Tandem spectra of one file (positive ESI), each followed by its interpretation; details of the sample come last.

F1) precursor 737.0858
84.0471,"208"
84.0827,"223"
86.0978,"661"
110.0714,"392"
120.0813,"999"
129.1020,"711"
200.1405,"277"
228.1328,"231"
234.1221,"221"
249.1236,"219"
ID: Fragments with one fitting formula: 120.0813 C8H10N+. RT 4.8 min.

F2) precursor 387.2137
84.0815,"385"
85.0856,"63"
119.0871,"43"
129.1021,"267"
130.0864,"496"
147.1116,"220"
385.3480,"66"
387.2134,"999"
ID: Fragments with one fitting formula: 130.0864 C6H12NO2+, 84.0815 C5H10N+. RT 6.1 min.

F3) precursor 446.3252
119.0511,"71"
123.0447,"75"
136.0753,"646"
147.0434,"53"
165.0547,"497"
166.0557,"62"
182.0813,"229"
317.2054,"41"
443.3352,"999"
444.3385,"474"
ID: The ion is C27H44NO4+. Some main peaks are unassigned, so the spectrum may be mixed. RT 7.6 min.

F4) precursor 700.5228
184.0718,"999" "C9H12O4+•"
185.0759,"34"
279.2658,"24"
313.2702,"28"
337.2713,"274" "C21H37O3+"
338.2742,"46"
364.2583,"52"
514.4557,"38"
638.4533,"30"
698.4656,"39"
ID: Ion formula probably C39H75NO7P+. This scan alone may not settle the call. Confidence 0.76. RT 9.1 min.

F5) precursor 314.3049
79.0577,"52"
81.0722,"50"
95.0847,"86" "C7H11+"
97.0997,"51"
266.2843,"485" "C18H36N+ (loss of CH4O2)"
267.2897,"64"
278.2818,"458"
279.2890,"54"
296.2938,"999" "C19H38NO+ (loss of H2O)"
297.2993,"194"
ID: Ion C19H40NO2+, likely [M+H]+ of C19H39NO2; structure open. This scan alone may not settle the call. Confidence 0.88. RT 6.4 min.

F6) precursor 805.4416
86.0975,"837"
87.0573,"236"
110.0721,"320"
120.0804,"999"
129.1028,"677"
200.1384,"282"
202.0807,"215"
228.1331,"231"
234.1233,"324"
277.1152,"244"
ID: Fragments with one fitting formula: 129.1028 C6H13N2O+, 120.0804 C8H10N+. RT 4.8 min.

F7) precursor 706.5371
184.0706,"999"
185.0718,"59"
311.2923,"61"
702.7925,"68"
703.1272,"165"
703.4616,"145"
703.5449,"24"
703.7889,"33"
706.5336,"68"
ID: The ion is C38H77NO8P+. RT 9.6 min.

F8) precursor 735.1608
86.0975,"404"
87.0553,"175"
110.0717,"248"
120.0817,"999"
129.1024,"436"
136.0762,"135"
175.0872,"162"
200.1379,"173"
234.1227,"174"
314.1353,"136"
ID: Fragments with one fitting formula: 136.0762 C8H10NO+, 120.0817 C8H10N+, 87.0553 C3H7N2O+. RT 4.8 min.

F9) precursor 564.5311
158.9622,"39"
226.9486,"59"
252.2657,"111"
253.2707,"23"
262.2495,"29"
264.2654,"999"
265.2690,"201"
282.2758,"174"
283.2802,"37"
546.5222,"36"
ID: Ion formula probably C36H70NO3+. This scan alone may not settle the call. Some main peaks are unassigned, so the spectrum may be mixed. RT 10.9 min.

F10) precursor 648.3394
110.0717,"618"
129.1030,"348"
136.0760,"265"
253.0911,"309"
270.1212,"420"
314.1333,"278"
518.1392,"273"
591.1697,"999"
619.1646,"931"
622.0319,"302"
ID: Fragments with one fitting formula: 136.0760 C8H10NO+, 129.1030 C6H13N2O+. RT 4.2 min.

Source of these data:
Source: Mus musculus
Mass spectrometer: impact
Preparation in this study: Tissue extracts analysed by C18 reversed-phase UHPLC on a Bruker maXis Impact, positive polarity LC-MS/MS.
Treatment: Candida colonization
Material: vagina
Method: C18 RP-UHPLC positive maXis Impact
Tags: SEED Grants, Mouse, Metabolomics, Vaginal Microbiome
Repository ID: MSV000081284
